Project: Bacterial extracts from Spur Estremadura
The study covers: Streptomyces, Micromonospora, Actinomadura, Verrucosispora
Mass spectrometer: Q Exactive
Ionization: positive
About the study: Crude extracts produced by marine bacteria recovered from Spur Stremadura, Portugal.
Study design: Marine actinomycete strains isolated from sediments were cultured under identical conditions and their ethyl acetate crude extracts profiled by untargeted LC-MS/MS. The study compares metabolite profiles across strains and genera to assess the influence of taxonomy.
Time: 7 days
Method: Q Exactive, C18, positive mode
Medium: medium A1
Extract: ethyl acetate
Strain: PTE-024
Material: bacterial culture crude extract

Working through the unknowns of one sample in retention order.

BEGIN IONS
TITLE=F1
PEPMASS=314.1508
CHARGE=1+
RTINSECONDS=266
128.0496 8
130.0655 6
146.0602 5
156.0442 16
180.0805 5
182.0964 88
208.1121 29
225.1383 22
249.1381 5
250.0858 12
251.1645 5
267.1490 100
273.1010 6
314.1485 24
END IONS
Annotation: Tentative composition C17H20N3O3+. A better scan would help confirm this. Estimated probability 0.70.
Fragment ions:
m/z 128.0496 C9H6N+
m/z 130.0655 C9H8N+
m/z 146.0602 C9H8NO+
m/z 156.0442 C10H6NO+
m/z 180.0805 C13H10N+
m/z 182.0964 C13H12N+
m/z 208.1121 C15H14N+
m/z 225.1383 C15H17N2+ loss of C2H3NO3
m/z 250.0858 C16H12NO2+ loss of CH8N2O
m/z 314.1485 C17H20N3O3+ (precursor)

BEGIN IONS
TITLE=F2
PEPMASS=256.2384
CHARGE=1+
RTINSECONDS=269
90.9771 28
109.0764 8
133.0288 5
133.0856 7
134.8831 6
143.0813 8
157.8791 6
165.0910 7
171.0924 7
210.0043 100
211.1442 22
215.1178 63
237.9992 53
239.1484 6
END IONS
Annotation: No annotation.

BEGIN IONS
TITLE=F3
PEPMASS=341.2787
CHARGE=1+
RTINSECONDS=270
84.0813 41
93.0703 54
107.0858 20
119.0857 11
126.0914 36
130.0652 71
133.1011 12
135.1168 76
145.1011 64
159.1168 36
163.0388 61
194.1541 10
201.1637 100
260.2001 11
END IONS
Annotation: Low-mass fragments fit 135.1168 C10H15+, 133.1011 C10H13+, 130.0652 C9H8N+, 119.0857 C9H11+, 107.0858 C8H11+, 93.0703 C7H9+, 84.0813 C5H10N+. Often a marker: 130.0652 (indole methylene), 84.0813 (lysine or pipecolate immonium); isomers are possible. Ranked ion formulas (unconfirmed): C19H37N2O3+ (87% of fragment height).

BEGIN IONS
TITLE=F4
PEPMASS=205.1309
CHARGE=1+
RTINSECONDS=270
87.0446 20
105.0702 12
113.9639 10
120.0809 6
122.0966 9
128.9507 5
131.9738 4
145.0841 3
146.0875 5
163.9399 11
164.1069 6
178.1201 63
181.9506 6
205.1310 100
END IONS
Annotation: Reads as inorganic or metal-containing ion. A better scan would help confirm this. Estimated probability 0.78.

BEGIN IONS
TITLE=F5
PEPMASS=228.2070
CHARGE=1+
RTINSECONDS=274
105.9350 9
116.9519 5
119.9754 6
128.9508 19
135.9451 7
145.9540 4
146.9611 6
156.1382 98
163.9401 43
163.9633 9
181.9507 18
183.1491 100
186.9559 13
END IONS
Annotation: Reads as inorganic or metal-containing ion. A better scan would help confirm this. Estimated probability 0.78.

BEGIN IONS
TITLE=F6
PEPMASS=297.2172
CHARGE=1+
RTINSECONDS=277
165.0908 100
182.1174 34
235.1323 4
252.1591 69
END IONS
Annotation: Tentatively N-[2-(3,4-dimethoxyphenyl)ethyl]hexanamide, CCCCCC(=O)NCCc1ccc(OC)c(OC)c1 or a related isomer (C16H25NO3, [M+NH4]+). Class: Benzene and substituted derivatives. Estimated probability 0.51.
Fragment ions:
m/z 165.0908 C10H13O2+
m/z 182.1174 C10H16NO2+
m/z 252.1591 C14H22NO3+ loss of C2H7N
Structure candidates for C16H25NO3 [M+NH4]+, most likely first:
N-[2-(3,4-dimethoxyphenyl)ethyl]hexanamide, CCCCCC(=O)NCCc1ccc(OC)c(OC)c1 41%
N-[2-(3,4-dimethoxyphenyl)ethyl]-4-methylpentanamide, COc1ccc(CCNC(=O)CCC(C)C)cc1OC 5%
none of these 54%

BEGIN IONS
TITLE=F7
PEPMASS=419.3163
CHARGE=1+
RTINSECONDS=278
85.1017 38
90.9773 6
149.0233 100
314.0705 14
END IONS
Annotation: Likely formula C26H42O4 ([M+H]+, ion C26H43O4+). Class: Benzene and substituted derivatives. Estimated probability 0.97.
Fragment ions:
m/z 85.1017 C6H13+
m/z 149.0233 C8H5O3+
Structure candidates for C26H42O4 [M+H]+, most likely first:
Diisononyl phthalate, CC(C)CCCCCCOC(=O)c1ccccc1C(=O)OCCCCCCC(C)C 30%
Bis(3,5,5-trimethylhexyl) phthalate, CC(CCOC(=O)c1ccccc1C(=O)OCCC(C)CC(C)(C)C)CC(C)(C)C 6%
Dinonyl phthalate, CCCCCCCCCOC(=O)c1ccccc1C(=O)OCCCCCCCCC 5%
none of these 59%

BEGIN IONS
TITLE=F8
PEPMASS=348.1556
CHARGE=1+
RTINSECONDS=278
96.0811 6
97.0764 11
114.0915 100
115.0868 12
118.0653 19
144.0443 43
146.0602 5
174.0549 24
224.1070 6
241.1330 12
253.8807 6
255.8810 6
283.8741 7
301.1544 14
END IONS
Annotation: Low-mass fragments fit 118.0653 C8H8N+, 115.0868 C5H11N2O+, 114.0915 C6H12NO+, 97.0764 C5H9N2+, 96.0811 C6H10N+. Ranked ion formulas (unconfirmed): C17H22N3O5+ (80% of fragment height).

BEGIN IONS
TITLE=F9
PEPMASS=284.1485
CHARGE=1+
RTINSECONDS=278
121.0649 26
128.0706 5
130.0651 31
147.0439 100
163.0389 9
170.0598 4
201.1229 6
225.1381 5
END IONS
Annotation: Ranked ion formulas (unconfirmed): C14H22NO5+ (77% of fragment height). Assuming C14H22NO5+: fragment formulas: 170.0598 C11H8NO+, 147.0439 C9H7O2+, 130.0651 C9H8N+, 128.0706 C6H10NO2+, 121.0649 C8H9O+.

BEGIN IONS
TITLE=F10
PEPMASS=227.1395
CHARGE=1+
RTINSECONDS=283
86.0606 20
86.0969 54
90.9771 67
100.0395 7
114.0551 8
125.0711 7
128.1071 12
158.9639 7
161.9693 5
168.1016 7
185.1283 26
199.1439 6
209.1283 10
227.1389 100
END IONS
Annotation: Likely formula C11H18N2O3 ([M+H]+, ion C11H19N2O3+). Class: Carboxylic acids and derivatives. Estimated probability 0.91.
Fragment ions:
m/z 86.0606 C4H8NO+
m/z 86.0969 C5H12N+
m/z 100.0395 C4H6NO2+
m/z 114.0551 C5H8NO2+
m/z 125.0711 C6H9N2O+
m/z 128.1071 C7H14NO+ loss of C4H5NO2
m/z 168.1016 C9H14NO2+ loss of C2H5NO
m/z 185.1283 C9H17N2O2+ loss of C2H2O
m/z 199.1439 C10H19N2O2+ loss of CO
m/z 209.1283 C11H17N2O2+ loss of H2O
m/z 227.1389 C11H19N2O3+ (precursor)
Structure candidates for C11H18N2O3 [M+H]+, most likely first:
cyclo(L-Leu-L-4-Hyp), CC(C)CC1NC(=O)C2CC(O)CN2C1=O 9%
CCC(C)C1NC(=O)C2CC(O)CN2C1=O 8%
CC(C)CC1NC(=O)C2C(O)CCN2C1=O 7%
CC(C)CC1N=C(O)C2CCC(O)N2C1=O 3%
none of these 73%

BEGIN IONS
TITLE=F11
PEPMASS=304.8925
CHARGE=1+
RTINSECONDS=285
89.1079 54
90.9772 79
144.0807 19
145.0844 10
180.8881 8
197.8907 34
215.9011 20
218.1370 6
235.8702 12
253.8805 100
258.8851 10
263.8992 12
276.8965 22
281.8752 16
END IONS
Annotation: Reads as inorganic or metal-containing ion. Estimated probability 0.80.

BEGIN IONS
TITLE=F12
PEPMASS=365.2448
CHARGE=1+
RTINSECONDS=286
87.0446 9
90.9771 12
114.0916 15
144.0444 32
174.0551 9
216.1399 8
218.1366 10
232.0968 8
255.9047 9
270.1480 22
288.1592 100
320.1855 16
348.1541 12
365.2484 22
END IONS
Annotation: Low-mass fragments fit 114.0916 C6H12NO+, 87.0446 C4H7O2+.

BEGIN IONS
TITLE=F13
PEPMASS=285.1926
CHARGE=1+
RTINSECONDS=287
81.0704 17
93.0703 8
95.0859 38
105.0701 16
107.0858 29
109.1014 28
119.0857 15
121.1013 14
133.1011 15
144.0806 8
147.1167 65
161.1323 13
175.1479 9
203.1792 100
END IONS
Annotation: Low-mass fragments fit 161.1323 C12H17+, 147.1167 C11H15+, 133.1011 C10H13+, 121.1013 C9H13+, 119.0857 C9H11+, 109.1014 C8H13+, 107.0858 C8H11+, 105.0701 C8H9+, 95.0859 C7H11+, 93.0703 C7H9+, 81.0704 C6H9+.

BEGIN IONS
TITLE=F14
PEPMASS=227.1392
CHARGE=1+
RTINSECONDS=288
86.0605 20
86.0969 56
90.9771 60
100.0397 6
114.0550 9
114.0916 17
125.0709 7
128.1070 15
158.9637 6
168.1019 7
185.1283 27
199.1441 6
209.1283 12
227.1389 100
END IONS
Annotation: Ion formula C11H19N2O3+; adduct and structure open. Class: Carboxylic acids and derivatives. Estimated probability 0.98.
Fragment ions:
m/z 86.0605 C4H8NO+
m/z 86.0969 C5H12N+
m/z 100.0397 C4H6NO2+
m/z 114.0550 C5H8NO2+
m/z 114.0916 C6H12NO+
m/z 125.0709 C6H9N2O+
m/z 128.1070 C7H14NO+ loss of C4H5NO2
m/z 168.1019 C9H14NO2+ loss of C2H5NO
m/z 185.1283 C9H17N2O2+ loss of C2H2O
m/z 199.1441 C10H19N2O2+ loss of CO
m/z 209.1283 C11H17N2O2+ loss of H2O
m/z 227.1389 C11H19N2O3+ (precursor)

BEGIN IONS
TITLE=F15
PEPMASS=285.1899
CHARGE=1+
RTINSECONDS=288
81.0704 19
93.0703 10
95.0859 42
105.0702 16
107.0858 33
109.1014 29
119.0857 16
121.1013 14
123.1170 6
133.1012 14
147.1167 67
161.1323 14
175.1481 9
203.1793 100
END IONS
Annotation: Low-mass fragments fit 123.1170 C9H15+, 121.1013 C9H13+, 109.1014 C8H13+, 107.0858 C8H11+, 95.0859 C7H11+, 93.0703 C7H9+, 81.0704 C6H9+.

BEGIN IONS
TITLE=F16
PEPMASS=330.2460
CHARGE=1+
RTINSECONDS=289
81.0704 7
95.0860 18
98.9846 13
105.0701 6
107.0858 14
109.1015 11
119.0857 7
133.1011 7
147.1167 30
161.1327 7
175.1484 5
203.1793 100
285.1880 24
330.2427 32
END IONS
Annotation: Mass differences fit C2H7N to 285.1880. Low-mass fragments fit 119.0857 C9H11+, 109.1015 C8H13+, 107.0858 C8H11+, 105.0701 C8H9+, 95.0860 C7H11+, 81.0704 C6H9+. Ranked ion formulas (unconfirmed): C18H36NO2S+ (85% of fragment height).

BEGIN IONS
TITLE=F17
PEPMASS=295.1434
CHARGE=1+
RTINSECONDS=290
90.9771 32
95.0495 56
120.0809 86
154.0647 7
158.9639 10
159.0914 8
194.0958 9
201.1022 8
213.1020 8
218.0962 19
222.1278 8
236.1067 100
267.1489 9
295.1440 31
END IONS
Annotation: Likely formula C18H18N2O2 ([M+H]+, ion C18H19N2O2+). Estimated probability 0.88.
Fragment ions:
m/z 95.0495 C6H7O+
m/z 120.0809 C8H10N+
m/z 154.0647 C11H8N+
m/z 159.0914 C10H11N2+
m/z 194.0958 C14H12N+
m/z 201.1022 C12H13N2O+ loss of C6H6O
m/z 213.1020 C13H13N2O+ loss of C5H6O
m/z 218.0962 C16H12N+ loss of C2H7NO2
m/z 222.1278 C16H16N+ loss of C2H3NO2
m/z 236.1067 C16H14NO+ loss of C2H5NO
m/z 267.1489 C17H19N2O+ loss of CO
m/z 295.1440 C18H19N2O2+ (precursor)

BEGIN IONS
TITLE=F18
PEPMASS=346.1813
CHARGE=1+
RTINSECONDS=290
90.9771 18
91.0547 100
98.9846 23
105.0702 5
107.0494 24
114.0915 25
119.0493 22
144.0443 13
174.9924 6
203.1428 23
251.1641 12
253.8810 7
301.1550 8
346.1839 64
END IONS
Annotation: Low-mass fragments fit 114.0915 C6H12NO+, 107.0494 C7H7O+, 105.0702 C8H9+, 91.0547 C7H7+. Often a marker: 91.0547 (benzyl or tropylium); isomers are possible.

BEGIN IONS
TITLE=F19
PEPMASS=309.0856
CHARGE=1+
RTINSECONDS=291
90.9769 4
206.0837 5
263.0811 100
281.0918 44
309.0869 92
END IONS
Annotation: Likely Flazin, O=C(O)c1cc2c([nH]c3ccccc32)c(-c2ccc(CO)o2)n1 (C17H12N2O4, [M+H]+). Estimated probability 0.76.
Fragment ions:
m/z 263.0811 C16H11N2O2+ loss of CH2O2
m/z 281.0918 C16H13N2O3+ loss of CO
m/z 309.0869 C17H13N2O4+ (precursor)
Structure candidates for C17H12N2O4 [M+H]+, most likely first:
Flazin, O=C(O)c1cc2c([nH]c3ccccc32)c(-c2ccc(CO)o2)n1 76%
none of these 24%

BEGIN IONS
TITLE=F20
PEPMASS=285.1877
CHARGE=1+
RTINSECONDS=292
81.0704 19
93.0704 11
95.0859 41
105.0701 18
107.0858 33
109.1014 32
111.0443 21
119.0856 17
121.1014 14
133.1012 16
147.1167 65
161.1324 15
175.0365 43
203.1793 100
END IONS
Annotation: Low-mass fragments fit 121.1014 C9H13+, 111.0443 C6H7O2+, 109.1014 C8H13+, 107.0858 C8H11+, 95.0859 C7H11+, 93.0704 C7H9+, 81.0704 C6H9+.

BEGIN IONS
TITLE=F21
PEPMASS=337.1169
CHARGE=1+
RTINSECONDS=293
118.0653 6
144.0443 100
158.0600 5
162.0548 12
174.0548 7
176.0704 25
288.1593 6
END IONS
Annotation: Likely formula C19H16N2O4 ([M+H]+, ion C19H17N2O4+). Estimated probability 0.85.
Fragment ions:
m/z 118.0653 C8H8N+
m/z 144.0443 C9H6NO+
m/z 158.0600 C10H8NO+
m/z 162.0548 C9H8NO2+
m/z 174.0548 C10H8NO2+
m/z 176.0704 C10H10NO2+

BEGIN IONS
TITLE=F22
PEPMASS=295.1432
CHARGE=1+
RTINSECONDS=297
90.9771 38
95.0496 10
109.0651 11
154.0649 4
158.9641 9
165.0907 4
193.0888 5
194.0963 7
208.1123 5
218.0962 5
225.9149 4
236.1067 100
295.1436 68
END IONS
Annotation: Likely formula C18H18N2O2 ([M+H]+, ion C18H19N2O2+). Estimated probability 0.84.
Fragment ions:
m/z 95.0496 C6H7O+
m/z 109.0651 C7H9O+
m/z 154.0649 C11H8N+
m/z 165.0907 C10H13O2+
m/z 194.0963 C14H12N+
m/z 208.1123 C15H14N+ loss of C3H5NO2
m/z 218.0962 C16H12N+ loss of C2H7NO2
m/z 236.1067 C16H14NO+ loss of C2H5NO
m/z 295.1436 C18H19N2O2+ (precursor)

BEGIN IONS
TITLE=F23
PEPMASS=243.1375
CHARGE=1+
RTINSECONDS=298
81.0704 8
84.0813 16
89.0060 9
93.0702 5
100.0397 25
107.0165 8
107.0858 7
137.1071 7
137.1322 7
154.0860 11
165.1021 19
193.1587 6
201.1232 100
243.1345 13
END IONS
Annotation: Low-mass fragments fit 137.1322 C10H17+, 137.1071 C8H13N2+, 107.0858 C8H11+, 93.0702 C7H9+, 84.0813 C5H10N+, 81.0704 C6H9+. Often a marker: 84.0813 (lysine or pipecolate immonium); isomers are possible.

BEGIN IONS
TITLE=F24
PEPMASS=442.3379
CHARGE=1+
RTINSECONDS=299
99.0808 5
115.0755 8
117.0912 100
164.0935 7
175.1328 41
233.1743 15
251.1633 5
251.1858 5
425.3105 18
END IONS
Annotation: Likely PPG (7), CC(O)COC(C)COC(C)COC(C)COC(C)COC(C)COC(C)CO (C21H44O8, [M+NH4]+). Class: Organooxygen compounds. Estimated probability 0.76.
Fragment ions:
m/z 99.0808 C6H11O+
m/z 115.0755 C6H11O2+
m/z 117.0912 C6H13O2+
m/z 175.1328 C9H19O3+
m/z 233.1743 C12H25O4+
m/z 251.1858 C12H27O5+
m/z 425.3105 C21H45O8+ loss of NH3
Structure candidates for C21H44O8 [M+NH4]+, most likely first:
PPG (7), CC(O)COC(C)COC(C)COC(C)COC(C)COC(C)COC(C)CO 76%
CC(O)COCC(C)OCC(C)OCC(C)OCC(C)OCC(C)OCC(C)O 4%
none of these 20%

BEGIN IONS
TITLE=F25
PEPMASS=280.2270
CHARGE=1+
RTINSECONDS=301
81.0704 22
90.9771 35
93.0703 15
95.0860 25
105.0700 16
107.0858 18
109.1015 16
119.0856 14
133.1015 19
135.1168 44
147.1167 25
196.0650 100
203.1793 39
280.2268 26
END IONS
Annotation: Tentative composition C17H30NO2+. Estimated probability 0.78.
Fragment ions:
m/z 81.0704 C6H9+
m/z 93.0703 C7H9+
m/z 95.0860 C7H11+
m/z 105.0700 C8H9+
m/z 107.0858 C8H11+
m/z 109.1015 C8H13+
m/z 119.0856 C9H11+
m/z 133.1015 C10H13+
m/z 135.1168 C10H15+
m/z 147.1167 C11H15+
m/z 203.1793 C15H23+ loss of C2H7NO2
m/z 280.2268 C17H30NO2+ (precursor)

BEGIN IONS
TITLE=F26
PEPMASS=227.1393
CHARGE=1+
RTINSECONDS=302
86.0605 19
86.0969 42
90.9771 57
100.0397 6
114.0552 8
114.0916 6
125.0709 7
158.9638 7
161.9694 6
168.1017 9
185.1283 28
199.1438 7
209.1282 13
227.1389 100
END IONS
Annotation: Ion formula C11H19N2O3+; adduct and structure open. Class: Carboxylic acids and derivatives. Estimated probability 0.98.
Fragment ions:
m/z 86.0605 C4H8NO+
m/z 86.0969 C5H12N+
m/z 100.0397 C4H6NO2+
m/z 114.0552 C5H8NO2+
m/z 114.0916 C6H12NO+
m/z 125.0709 C6H9N2O+
m/z 168.1017 C9H14NO2+ loss of C2H5NO
m/z 185.1283 C9H17N2O2+ loss of C2H2O
m/z 199.1438 C10H19N2O2+ loss of CO
m/z 209.1282 C11H17N2O2+ loss of H2O
m/z 227.1389 C11H19N2O3+ (precursor)

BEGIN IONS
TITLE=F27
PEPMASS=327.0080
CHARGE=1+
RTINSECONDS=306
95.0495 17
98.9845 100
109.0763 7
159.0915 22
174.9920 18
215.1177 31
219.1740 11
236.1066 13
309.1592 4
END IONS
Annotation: Likely formula C9H18Cl3O4P ([M+H]+, ion C9H19Cl3O4P+).

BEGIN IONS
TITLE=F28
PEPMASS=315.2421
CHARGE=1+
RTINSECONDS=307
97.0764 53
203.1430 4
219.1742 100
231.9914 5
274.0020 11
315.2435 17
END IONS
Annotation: Tentative composition C20H31N2O+. Class: Benzene and substituted derivatives. Estimated probability 0.82.
Fragment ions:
m/z 97.0764 C5H9N2+
m/z 203.1430 C14H19O+
m/z 219.1742 C15H23O+ loss of C5H8N2
m/z 315.2435 C20H31N2O+ (precursor)

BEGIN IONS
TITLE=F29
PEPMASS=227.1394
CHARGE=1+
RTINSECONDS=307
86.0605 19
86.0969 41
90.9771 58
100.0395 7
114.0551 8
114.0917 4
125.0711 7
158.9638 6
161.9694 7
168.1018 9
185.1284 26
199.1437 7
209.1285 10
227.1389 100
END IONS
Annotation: Likely formula C11H18N2O3 ([M+H]+, ion C11H19N2O3+). Class: Carboxylic acids and derivatives. Estimated probability 0.92.
Fragment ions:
m/z 86.0605 C4H8NO+
m/z 86.0969 C5H12N+
m/z 100.0395 C4H6NO2+
m/z 114.0551 C5H8NO2+
m/z 114.0917 C6H12NO+
m/z 125.0711 C6H9N2O+
m/z 168.1018 C9H14NO2+ loss of C2H5NO
m/z 185.1284 C9H17N2O2+ loss of C2H2O
m/z 199.1437 C10H19N2O2+ loss of CO
m/z 209.1285 C11H17N2O2+ loss of H2O
m/z 227.1389 C11H19N2O3+ (precursor)
Structure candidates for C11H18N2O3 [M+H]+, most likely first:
cyclo(L-Leu-L-4-Hyp), CC(C)CC1NC(=O)C2CC(O)CN2C1=O 9%
CCC(C)C1NC(=O)C2CC(O)CN2C1=O 8%
CC(C)CC1NC(=O)C2C(O)CCN2C1=O 7%
CC(C)CC1N=C(O)C2CCC(O)N2C1=O 3%
none of these 73%
